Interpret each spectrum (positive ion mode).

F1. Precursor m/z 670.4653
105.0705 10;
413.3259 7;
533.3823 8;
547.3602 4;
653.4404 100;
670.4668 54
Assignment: Tentatively CCCCCCCCCCCCCCCCCC(=O)OCC(O)C1OC(c2ccc(C)cc2)OC2COC(c3ccc(C)cc3)OC21 or a related isomer (C40H60O7, [M+NH4]+). (p = 0.59). RT 5.7 min.
Chance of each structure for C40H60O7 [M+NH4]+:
- CCCCCCCCCCCCCCCCCC(=O)OCC(O)C1OC(c2ccc(C)cc2)OC2COC(c3ccc(C)cc3)OC21 0.59
- not listed 0.41
Assigned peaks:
- 670.4668 precursor
- 653.4404 C40H61O7+ loss of NH3
- 533.3823 C32H53O6+
- 413.3259 C24H45O5+
- 105.0705 C8H9+

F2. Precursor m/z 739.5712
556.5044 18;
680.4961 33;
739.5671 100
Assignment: C40H81N2NaO6P+; most likely C40H81N2O6P as [M+Na]+. No structure assigned. (p = 0.87). RT 6.1 min.
Assigned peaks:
- 739.5671 precursor
- 680.4961 C37H72NNaO6P+ loss of C3H9N
- 556.5044 C35H67NNaO2+

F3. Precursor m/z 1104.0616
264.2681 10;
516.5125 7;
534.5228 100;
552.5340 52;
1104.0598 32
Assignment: Ion formula probably C70H139N2O6+. Much of the strong signal is not assigned to this ion. RT 7.1 min.

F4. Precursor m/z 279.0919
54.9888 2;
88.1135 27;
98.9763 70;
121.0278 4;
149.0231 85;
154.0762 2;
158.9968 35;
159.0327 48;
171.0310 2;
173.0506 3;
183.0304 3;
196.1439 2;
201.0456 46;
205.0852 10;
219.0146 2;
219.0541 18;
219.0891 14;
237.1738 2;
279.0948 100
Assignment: Likely metal adduct ion. (p = 0.56). RT 7.4 min.

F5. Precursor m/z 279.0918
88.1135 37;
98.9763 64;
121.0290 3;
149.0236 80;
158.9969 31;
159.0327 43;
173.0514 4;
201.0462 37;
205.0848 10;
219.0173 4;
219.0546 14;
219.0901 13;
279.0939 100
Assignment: Likely metal adduct ion. (p = 0.56). RT 6.3 min.

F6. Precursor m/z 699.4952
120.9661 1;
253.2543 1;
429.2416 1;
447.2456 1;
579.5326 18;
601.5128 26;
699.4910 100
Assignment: Composition C37H73NaO8P+; not identified further. This scan alone may not settle the call. RT 7.4 min.

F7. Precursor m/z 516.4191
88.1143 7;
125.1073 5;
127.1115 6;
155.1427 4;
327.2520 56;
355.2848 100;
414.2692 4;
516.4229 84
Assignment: Ranked ion formulas (unconfirmed): C29H59NO4P+ 0.11. RT 5.9 min.

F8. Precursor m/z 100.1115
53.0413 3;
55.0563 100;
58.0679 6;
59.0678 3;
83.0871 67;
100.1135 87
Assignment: Composition C6H14N+; not identified further. This scan alone may not settle the call. RT 7.4 min.

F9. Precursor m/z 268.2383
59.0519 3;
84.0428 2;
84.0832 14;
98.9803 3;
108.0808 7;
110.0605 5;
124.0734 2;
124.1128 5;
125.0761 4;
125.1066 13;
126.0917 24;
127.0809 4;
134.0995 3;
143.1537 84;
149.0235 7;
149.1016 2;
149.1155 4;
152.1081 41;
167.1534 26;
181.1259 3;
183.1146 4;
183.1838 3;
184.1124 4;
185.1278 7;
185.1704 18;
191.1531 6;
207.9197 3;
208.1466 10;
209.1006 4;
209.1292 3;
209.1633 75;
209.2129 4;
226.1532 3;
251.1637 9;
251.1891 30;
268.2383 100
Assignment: Low-mass fragments fit 143.1537 C8H19N2+, 126.0917 C7H12NO+, 125.1066 C7H13N2+, 124.1128 C8H14N+, 110.0605 C6H8NO+, 108.0808 C7H10N+. RT 6.3 min.

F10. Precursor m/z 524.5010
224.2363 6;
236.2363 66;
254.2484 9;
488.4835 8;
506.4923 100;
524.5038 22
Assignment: Ion formula probably C33H66NO3+. This scan alone may not settle the call. (p = 0.56). RT 6.5 min.
Assigned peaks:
- 524.5038 precursor
- 506.4923 C33H64NO2+ loss of H2O
- 488.4835 C33H62NO+ loss of 2 H2O
- 254.2484 C16H32NO+
- 236.2363 C16H30N+
- 224.2363 C15H30N+

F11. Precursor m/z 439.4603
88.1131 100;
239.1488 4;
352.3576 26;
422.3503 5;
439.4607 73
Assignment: Composition C28H59N2O+; not identified further. This scan alone may not settle the call. (p = 0.91). RT 5.2 min.
Assigned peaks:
- 439.4607 precursor
- 352.3576 C23H46NO+ loss of C5H13N
- 88.1131 C5H14N+

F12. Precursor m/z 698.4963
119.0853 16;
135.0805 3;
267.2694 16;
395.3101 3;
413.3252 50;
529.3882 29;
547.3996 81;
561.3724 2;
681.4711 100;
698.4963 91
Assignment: Ion formula probably C42H68NO7+. (p = 0.64). RT 5.8 min.
Chance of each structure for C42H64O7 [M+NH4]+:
- CCCCCCCCCCCCCCCCCC(=O)OCC(O)C1OC(c2ccc(C)c(C)c2)OC2COC(c3ccc(C)c(C)c3)OC21 0.23
- not listed 0.77
Assigned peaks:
- 698.4963 precursor
- 681.4711 C42H65O7+ loss of NH3
- 547.3996 C33H55O6+
- 529.3882 C33H53O5+
- 413.3252 C24H45O5+
- 267.2694 C18H35O+
- 119.0853 C9H11+

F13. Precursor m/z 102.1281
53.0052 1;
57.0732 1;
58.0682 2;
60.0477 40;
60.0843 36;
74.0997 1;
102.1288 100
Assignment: Ion formula probably C6H16N+. RT 6.3 min.

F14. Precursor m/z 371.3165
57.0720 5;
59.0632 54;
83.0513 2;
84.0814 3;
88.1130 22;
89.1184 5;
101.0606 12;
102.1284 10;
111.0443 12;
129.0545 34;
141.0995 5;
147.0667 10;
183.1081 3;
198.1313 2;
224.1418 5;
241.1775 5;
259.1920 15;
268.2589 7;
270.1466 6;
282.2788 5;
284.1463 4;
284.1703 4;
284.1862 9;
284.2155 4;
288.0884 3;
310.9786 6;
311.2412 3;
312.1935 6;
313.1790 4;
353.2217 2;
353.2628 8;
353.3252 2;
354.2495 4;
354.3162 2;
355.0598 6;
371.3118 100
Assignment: Low-mass fragments fit 111.0443 C6H7O2+, 102.1284 C6H16N+, 101.0606 C5H9O2+, 88.1130 C5H14N+, 84.0814 C5H10N+. RT 6.8 min.

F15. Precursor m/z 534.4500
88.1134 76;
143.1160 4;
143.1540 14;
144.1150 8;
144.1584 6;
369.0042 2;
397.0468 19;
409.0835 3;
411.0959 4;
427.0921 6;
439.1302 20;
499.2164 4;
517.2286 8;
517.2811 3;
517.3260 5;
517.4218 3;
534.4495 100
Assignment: Ion formula probably C33H60NO4+. This scan alone may not settle the call. RT 5.6 min.

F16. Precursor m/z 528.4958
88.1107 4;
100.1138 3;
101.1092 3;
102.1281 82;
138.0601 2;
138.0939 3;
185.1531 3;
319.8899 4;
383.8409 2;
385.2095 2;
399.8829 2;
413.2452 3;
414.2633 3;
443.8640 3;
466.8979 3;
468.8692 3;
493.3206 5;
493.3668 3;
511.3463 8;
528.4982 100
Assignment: Ranked ion formulas (unconfirmed): C32H66NO4+ 0.16. Low-mass fragments fit 102.1281 C6H16N+. RT 5.6 min.

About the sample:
Sample: method: reversed-phase LC-MS, positive mode, QTOF; material: lipid standards; run type: standard
Data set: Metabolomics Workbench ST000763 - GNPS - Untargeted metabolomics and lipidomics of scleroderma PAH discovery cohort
